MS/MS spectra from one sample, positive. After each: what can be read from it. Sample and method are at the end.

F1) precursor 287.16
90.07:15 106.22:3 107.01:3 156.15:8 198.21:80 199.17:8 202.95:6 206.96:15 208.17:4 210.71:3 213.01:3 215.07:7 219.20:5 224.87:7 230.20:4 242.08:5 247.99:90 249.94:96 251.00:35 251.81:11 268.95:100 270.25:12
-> Best ion formula, uncertain: C13H23N2O5+. The call may need more than this one scan. Elutes at 361 s. Collision energy 35.

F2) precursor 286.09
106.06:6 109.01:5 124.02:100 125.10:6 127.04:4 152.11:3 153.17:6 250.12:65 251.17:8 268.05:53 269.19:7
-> Best ion formula, uncertain: C12H16NO7+. The call may need more than this one scan. Elutes at 802 s. Collision energy 35.

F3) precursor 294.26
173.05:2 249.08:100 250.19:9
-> Best ion formula, uncertain: C15H36NO4+. The call may need more than this one scan. Elutes at 392 s. Collision energy 35.

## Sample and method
Source given for the study: Arabidopsis thaliana
Mass spectrometer: LTQ-FT (Thermo Fisher Scientific)
Sample metadata: organism: Arabidopsis thaliana; ecotype: T87; tissue: culture cell
Study: Arabidopsis thaliana T87 culture cell metabolite analysis
Accession: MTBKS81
